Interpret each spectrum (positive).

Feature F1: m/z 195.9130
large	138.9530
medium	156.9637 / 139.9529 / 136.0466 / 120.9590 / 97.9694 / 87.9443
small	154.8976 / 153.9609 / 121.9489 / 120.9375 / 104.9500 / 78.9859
Likely inorganic or metal-containing ion. Retention time: 1 s.

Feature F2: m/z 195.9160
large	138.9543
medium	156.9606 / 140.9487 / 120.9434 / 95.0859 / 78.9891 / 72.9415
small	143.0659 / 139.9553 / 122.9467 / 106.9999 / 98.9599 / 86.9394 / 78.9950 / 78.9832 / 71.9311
Likely inorganic or metal-containing ion. Retention time: 7 s.

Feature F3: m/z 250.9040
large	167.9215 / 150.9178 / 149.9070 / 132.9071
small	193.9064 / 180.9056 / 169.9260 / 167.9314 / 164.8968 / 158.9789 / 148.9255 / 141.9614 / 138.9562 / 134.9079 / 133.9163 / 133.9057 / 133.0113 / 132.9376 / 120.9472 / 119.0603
Likely inorganic or metal-containing ion. Retention time: 21 s.

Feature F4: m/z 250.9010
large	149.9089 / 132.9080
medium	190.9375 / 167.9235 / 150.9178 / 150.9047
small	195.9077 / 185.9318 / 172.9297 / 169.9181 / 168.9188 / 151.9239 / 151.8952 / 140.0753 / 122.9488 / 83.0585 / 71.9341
Likely inorganic or metal-containing ion. Retention time: 24 s.

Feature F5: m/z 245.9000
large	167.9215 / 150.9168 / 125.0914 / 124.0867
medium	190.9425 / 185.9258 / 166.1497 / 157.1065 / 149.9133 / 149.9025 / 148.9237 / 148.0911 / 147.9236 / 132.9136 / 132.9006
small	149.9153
Likely inorganic or metal-containing ion. Retention time: 26 s.

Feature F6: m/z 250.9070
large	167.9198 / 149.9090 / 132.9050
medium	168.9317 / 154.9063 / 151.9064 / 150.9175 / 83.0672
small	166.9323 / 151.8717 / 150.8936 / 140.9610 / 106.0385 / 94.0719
Likely inorganic or metal-containing ion. Retention time: 30 s.

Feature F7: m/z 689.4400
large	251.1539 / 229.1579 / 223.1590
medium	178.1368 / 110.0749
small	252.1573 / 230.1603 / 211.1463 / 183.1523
Tentatively CC(C)CC(NC(=O)C1CCCN1C(=O)C(CC(C)C)NC(=O)C1CCCN1C(=O)C(CC(C)C)NC(=O)C(N)Cc1cnc[nH]1)C(=O)O or a related isomer (C34H56N8O7, [M+H]+). Retention time: 35 s.
Ranked candidates for C34H56N8O7 [M+H]+: CC(C)CC(NC(=O)C1CCCN1C(=O)C(CC(C)C)NC(=O)C1CCCN1C(=O)C(CC(C)C)NC(=O)C(N)Cc1cnc[nH]1)C(=O)O (31%); CC(C)CC(N)C(=O)NC(Cc1cnc[nH]1)C(=O)NC(CC(C)C)C(=O)N1CCCC1C(=O)NC(CC(C)C)C(=O)N1CCCC1C(=O)O (4%); none of these (65%)
Peaks: 178.1368 = C12H18O+•; 211.1463 = C11H19N2O2+; 223.1590 = C13H21NO2+•; 229.1579 = C14H19N3+•; 251.1539 = C14H21NO3+•

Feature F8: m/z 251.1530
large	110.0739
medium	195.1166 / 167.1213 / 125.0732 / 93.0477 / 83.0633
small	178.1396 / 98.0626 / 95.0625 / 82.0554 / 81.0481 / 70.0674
Tentative composition C12H19N4O2+. The call may need more than this one scan. Retention time: 36 s.

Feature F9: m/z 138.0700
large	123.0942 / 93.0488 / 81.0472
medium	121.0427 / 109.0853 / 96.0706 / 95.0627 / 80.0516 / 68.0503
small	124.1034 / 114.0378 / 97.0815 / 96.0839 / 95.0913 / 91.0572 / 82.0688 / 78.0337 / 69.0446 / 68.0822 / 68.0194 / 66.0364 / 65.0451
Precursor loses NH3 to 121.0427, HNCO to 95.0627, CH3NO to 93.0488. Retention time: 39 s.

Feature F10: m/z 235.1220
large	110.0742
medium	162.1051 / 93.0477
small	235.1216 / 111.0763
[M+H]+ of C11H14N4O2; best candidate, uncertain: Cyclo(his-pro), O=C1C(Cc2cnc[nH]2)N=C(O)C2CCCN12. This scan alone may not settle the call. Retention time: 42 s.
Ranked candidates for C11H14N4O2 [M+H]+: Cyclo(his-pro), O=C1C(Cc2cnc[nH]2)N=C(O)C2CCCN12 (62%); none of these (38%)

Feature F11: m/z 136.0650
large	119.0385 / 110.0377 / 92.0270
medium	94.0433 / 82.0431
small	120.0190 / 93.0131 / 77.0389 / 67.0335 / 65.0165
Precursor loses NH3 to 119.0385. Small ions: 77.0389 C6H5+. Retention time: 47 s.

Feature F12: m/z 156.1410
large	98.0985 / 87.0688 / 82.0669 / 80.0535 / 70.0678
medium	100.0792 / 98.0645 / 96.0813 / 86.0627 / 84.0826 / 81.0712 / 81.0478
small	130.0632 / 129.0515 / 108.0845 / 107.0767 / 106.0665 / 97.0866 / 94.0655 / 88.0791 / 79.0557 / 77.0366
Not annotated. Retention time: 56 s.

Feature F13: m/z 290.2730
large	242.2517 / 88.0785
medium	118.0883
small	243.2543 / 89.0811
Tentative composition C16H36NO3+. Much of the strong signal is not assigned to this ion. Retention time: 67 s.

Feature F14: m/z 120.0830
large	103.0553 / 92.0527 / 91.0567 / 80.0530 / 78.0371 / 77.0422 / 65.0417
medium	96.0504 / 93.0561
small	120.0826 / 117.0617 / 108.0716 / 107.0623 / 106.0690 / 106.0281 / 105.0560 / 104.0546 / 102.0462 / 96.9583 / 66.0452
Precursor loses NH3 to 103.0553. Small ions: 103.0553 C8H7+. Retention time: 68 s.

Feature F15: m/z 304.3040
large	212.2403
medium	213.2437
Tentative composition C21H38N+. This scan alone may not settle the call. Much of the strong signal is not assigned to this ion. Retention time: 76 s.

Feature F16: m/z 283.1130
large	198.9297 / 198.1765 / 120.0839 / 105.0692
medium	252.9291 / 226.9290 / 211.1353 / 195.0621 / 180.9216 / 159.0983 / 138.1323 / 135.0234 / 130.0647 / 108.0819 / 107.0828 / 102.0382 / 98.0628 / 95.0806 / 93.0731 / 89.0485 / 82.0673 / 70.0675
Small ions: 108.0819 C7H10N+. Retention time: 78 s.

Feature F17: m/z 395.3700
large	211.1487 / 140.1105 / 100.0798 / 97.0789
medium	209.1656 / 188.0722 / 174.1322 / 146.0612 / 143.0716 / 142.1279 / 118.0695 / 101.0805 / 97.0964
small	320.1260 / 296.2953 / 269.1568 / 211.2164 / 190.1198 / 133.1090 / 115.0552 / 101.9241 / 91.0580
Tentative composition C29H47+. Much of the strong signal is not assigned to this ion. Retention time: 81 s.

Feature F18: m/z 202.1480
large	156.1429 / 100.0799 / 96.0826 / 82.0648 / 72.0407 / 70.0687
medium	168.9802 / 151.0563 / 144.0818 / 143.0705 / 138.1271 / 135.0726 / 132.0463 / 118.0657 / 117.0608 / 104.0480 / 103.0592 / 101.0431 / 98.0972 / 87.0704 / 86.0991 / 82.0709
Precursor loses CH2O2 to 156.1429. Small ions: 144.0818 C10H10N+. Retention time: 82 s.

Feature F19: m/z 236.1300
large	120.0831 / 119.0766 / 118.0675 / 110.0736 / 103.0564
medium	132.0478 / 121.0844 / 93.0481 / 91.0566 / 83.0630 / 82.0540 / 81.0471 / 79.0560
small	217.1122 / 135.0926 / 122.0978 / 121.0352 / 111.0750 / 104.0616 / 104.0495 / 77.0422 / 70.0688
Composition C13H18NO3+; not identified further. Much of the strong signal is not assigned to this ion. Retention time: 84 s.

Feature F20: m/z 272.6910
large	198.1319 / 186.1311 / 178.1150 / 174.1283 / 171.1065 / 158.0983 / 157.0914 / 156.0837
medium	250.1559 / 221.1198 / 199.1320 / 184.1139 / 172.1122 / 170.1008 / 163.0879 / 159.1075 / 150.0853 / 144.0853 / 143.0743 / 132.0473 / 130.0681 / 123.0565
No annotation. Retention time: 86 s.

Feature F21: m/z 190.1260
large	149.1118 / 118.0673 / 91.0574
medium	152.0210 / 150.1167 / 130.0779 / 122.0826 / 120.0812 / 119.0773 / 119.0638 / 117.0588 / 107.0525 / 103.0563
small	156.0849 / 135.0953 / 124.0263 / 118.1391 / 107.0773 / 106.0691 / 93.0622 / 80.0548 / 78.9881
Unknown. Retention time: 86 s.

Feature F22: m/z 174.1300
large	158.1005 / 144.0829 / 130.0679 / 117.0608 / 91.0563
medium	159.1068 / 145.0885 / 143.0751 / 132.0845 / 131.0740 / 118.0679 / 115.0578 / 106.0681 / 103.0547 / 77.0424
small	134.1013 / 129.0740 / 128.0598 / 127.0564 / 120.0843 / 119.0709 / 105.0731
Tentative composition C12H16N+. This scan alone may not settle the call. Much of the strong signal is not assigned to this ion. Retention time: 88 s.

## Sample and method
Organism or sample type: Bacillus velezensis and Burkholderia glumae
MS platform: Xevo G2 Q-Tof
Preparation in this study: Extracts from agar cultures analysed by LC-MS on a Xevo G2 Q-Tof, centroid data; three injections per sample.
Setting: co-culture zone, pathogen side
Treatment: co-culture with B. glumae
Project: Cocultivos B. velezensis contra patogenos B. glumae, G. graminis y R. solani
